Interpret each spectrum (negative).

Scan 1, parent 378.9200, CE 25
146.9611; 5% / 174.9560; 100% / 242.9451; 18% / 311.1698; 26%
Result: Likely inorganic or metal-containing ion. tR 18.6 min.

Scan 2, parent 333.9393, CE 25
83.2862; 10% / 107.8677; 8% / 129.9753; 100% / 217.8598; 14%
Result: Likely inorganic or metal-containing ion. A better scan would help confirm this. tR 18.5 min.

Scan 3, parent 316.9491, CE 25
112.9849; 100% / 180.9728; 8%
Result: Probably not a sample metabolite as such: salt cluster ion, C5HO6F6Na2-. tR 18.6 min.

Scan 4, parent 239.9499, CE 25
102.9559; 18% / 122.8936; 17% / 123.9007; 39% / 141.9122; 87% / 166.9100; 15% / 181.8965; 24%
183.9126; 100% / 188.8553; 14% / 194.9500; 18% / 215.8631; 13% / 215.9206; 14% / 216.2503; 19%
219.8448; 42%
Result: Likely inorganic or metal-containing ion. tR 18.4 min.

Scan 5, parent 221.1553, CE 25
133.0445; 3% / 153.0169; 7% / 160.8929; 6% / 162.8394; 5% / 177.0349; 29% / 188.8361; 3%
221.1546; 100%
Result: The ion is C14H21O2-. May be an in-source fragment. The spectrum may be mixed. tR 18.5 min.

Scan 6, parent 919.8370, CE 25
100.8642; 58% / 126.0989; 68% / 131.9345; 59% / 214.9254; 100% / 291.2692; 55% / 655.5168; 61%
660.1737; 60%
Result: Best ion formula, uncertain: C58H111O7-. Some main peaks are unassigned, so the spectrum may be mixed. tR 18.4 min.

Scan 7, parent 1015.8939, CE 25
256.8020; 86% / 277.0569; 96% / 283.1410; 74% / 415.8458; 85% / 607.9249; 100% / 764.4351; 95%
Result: Best ion formula, uncertain: C64H119O8-. A better scan would help confirm this. Some main peaks are unassigned, so the spectrum may be mixed. tR 18.5 min.

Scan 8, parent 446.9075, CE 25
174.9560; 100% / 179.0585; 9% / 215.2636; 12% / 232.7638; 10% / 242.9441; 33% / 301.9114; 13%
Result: Likely inorganic or metal-containing ion. tR 18.5 min.

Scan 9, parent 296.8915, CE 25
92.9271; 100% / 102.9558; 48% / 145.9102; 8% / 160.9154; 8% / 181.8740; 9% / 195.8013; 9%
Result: Likely inorganic or metal-containing ion. The spectrum may be mixed. tR 18.5 min.

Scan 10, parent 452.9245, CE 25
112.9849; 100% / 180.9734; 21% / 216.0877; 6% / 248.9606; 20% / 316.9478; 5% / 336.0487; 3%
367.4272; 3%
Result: Likely inorganic or metal-containing ion. tR 18.4 min.

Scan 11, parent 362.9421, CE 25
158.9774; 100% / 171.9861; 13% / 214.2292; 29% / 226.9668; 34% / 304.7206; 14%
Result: Likely inorganic or metal-containing ion. tR 18.5 min.

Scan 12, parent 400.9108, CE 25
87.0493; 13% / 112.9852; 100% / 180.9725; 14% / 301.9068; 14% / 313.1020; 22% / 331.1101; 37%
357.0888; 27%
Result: Likely inorganic or metal-containing ion. A better scan would help confirm this. tR 18.5 min.

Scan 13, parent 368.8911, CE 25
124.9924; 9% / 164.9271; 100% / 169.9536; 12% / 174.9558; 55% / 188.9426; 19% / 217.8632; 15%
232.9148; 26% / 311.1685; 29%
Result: Likely inorganic or metal-containing ion. tR 18.6 min.

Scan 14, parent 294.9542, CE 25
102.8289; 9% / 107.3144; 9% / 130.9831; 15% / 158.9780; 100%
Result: Likely inorganic or metal-containing ion. A better scan would help confirm this. tR 18.4 min.

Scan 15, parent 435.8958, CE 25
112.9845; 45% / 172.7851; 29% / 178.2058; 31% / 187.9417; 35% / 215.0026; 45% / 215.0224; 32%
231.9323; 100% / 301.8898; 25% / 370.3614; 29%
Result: Likely inorganic or metal-containing ion. A better scan would help confirm this. tR 18.6 min.

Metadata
Sample origin: Homo sapiens
Acquired on: ABI Sciex 6600 TripleTOF
Study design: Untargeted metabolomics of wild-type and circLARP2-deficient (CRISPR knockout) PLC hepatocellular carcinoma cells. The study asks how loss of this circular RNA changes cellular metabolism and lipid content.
Sample metadata: strain: PLC/PRF/5 (PLC) hepatocellular carcinoma cell line; material: Cultured cells; genotype: circLARP2 knockout; chromatography: HILIC; ACQUITY UPLC BEH Amide (100 x 2.1mm,1.7um)
Title: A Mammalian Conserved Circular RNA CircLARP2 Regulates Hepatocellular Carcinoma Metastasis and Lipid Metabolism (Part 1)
